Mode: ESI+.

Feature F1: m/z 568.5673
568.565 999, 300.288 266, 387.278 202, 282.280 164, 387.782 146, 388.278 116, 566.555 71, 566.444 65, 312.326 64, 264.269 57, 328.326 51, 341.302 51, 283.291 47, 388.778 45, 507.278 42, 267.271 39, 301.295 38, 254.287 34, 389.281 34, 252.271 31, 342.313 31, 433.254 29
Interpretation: Best ion formula, uncertain: C36H74NO3+. RT = 10.8 min

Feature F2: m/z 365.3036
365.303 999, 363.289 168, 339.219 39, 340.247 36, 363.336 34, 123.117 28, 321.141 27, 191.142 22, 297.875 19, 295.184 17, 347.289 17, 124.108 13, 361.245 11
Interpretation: Best ion formula, uncertain: C21H42NaO3+. This scan alone may not settle the call. RT = 10.5 min

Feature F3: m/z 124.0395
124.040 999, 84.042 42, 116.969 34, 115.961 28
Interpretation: Best ion formula, uncertain: C6H6NO2+. This scan alone may not settle the call. RT = 10.7 min

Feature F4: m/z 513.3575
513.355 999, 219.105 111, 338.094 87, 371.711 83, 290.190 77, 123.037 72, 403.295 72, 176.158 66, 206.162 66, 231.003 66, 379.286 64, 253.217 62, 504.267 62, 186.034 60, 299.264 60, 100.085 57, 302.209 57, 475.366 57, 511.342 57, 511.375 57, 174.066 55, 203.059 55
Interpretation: Best ion formula, uncertain: C30H50NaO5+. This scan alone may not settle the call. RT = 10.6 min

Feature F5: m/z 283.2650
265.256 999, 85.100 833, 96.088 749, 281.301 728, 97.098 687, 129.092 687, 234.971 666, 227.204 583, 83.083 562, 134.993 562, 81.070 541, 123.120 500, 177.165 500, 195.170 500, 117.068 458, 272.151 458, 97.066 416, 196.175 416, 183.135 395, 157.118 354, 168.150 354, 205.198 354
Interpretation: Ion C18H35O2+, likely [M+H]+ of C18H34O2; structure open. Much of the strong signal is not assigned to this ion. RT = 10.5 min

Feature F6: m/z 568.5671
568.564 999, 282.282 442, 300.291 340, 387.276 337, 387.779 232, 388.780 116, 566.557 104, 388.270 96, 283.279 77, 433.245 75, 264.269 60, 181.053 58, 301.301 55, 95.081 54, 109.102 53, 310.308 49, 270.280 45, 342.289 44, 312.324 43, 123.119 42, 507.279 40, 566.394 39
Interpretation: Best ion formula, uncertain: C36H74NO3+. RT = 10.7 min

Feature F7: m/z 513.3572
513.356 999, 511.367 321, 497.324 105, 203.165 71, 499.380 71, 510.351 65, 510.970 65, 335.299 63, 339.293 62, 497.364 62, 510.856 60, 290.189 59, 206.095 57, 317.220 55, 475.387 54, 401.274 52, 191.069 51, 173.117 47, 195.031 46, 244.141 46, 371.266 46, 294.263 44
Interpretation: Best ion formula, uncertain: C30H50NaO5+. This scan alone may not settle the call. RT = 10.6 min

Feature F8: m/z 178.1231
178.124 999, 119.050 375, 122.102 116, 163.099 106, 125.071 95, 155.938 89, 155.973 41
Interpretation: Best ion formula, uncertain: C11H16NO+. RT = 10.8 min.
Annotated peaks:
- 119.050: C8H7O+ (loss of C3H9N)
- 178.124: precursor

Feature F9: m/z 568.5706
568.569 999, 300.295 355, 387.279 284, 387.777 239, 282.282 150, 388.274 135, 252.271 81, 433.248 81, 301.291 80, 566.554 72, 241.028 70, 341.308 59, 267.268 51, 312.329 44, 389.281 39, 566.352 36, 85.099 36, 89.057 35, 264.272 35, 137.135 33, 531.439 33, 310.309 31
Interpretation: Best ion formula, uncertain: C36H74NO3+. This scan alone may not settle the call. Much of the strong signal is not assigned to this ion. RT = 10.6 min

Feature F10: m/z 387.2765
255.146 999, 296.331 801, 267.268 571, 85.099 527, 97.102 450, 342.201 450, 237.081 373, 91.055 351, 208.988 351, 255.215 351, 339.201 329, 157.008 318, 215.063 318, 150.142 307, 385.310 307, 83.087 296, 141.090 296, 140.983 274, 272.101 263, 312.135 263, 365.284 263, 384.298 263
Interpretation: Low-mass fragments fit 97.102 C7H13+, 83.087 C6H11+. No confident formula. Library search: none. RT = 10.7 min

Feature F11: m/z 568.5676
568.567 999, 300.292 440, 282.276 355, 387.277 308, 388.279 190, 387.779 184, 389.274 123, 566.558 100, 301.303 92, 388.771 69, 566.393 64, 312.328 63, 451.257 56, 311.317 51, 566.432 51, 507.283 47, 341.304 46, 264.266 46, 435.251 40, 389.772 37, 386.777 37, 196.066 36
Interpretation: Best ion formula, uncertain: C36H74NO3+. RT = 10.8 min

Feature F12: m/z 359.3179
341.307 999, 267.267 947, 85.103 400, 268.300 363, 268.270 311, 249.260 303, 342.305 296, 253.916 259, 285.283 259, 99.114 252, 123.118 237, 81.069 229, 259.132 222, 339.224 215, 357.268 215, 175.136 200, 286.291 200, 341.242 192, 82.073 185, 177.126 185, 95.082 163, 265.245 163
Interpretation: Ion C21H43O4+, likely [M+H]+ of C21H42O4; structure open. Much of the strong signal is not assigned to this ion. RT = 10.5 min

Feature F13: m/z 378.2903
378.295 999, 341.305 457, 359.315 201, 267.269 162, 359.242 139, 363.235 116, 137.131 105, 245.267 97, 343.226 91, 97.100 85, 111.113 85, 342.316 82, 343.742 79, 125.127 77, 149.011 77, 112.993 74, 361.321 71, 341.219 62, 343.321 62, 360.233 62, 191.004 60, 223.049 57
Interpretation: Losses from the precursor: HCl to 342.316. Low-mass fragments fit 97.100 C7H13+. No confident formula. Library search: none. RT = 10.7 min

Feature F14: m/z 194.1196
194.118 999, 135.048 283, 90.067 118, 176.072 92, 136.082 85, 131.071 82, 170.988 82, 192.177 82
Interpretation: Best ion formula, uncertain: C11H16NO2+. This scan alone may not settle the call. RT = 10.8 min

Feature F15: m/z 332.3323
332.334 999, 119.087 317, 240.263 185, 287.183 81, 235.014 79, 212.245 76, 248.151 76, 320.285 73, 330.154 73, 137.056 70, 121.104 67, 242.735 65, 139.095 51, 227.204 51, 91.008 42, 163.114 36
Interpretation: Best ion formula, uncertain: C23H42N+. This scan alone may not settle the call. RT = 10.9 min

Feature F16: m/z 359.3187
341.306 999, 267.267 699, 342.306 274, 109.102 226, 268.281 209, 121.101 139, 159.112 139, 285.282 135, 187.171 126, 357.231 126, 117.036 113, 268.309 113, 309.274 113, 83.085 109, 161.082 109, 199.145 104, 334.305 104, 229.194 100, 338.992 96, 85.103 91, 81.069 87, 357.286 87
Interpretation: Ion C21H43O4+, likely [M+H]+ of C21H42O4; structure open. RT = 10.5 min.
Annotated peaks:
- 81.069: C6H9+
- 83.085: C6H11+
- 109.102: C8H13+
- 121.101: C9H13+
- 161.082: C7H13O4+
- 267.267: C18H35O+ (loss of C3H8O3)
- 341.306: C21H41O3+ (loss of H2O)

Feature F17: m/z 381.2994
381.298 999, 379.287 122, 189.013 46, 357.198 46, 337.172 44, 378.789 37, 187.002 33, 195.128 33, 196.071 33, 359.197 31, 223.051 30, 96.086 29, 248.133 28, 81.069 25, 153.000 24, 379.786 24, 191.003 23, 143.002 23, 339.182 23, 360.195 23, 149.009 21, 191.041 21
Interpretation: Best ion formula, uncertain: C21H42NaO4+. This scan alone may not settle the call. RT = 10.5 min

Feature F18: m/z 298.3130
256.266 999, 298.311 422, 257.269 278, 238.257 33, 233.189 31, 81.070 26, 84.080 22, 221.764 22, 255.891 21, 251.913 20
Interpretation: Ion C19H40NO+, likely [M+H]+ of C19H39NO; structure open. RT = 10.8 min.
Annotated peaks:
- 256.266: C16H34NO+ (loss of C3H6)
- 298.311: precursor

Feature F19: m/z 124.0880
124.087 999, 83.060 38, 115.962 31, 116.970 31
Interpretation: Best ion formula, uncertain: C6H10N3+. This scan alone may not settle the call. RT = 10.7 min

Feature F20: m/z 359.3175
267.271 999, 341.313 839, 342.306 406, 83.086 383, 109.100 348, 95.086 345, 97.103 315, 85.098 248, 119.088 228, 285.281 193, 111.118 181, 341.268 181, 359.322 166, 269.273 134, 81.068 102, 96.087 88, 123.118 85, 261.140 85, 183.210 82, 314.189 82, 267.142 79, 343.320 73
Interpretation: Best ion formula, uncertain: C21H43O4+. Much of the strong signal is not assigned to this ion. RT = 10.6 min

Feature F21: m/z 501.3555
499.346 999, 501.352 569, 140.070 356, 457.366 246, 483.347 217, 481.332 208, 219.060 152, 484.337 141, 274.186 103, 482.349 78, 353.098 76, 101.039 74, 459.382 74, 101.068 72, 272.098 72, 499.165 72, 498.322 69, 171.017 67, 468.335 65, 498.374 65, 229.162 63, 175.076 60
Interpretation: Best ion formula, uncertain: C31H49O5+. This scan alone may not settle the call. RT = 10.5 min

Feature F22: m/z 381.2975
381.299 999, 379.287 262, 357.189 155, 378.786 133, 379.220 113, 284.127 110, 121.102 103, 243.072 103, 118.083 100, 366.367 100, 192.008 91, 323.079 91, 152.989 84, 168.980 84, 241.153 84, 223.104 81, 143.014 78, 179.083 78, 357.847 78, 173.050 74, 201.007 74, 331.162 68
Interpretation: Best ion formula, uncertain: C21H42NaO4+. This scan alone may not settle the call. RT = 10.5 min

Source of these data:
Organism or sample type: Mus musculus
Acquired on: maXis
Preparation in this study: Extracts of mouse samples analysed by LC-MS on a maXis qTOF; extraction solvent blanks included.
Model: MUP-uPA
Title: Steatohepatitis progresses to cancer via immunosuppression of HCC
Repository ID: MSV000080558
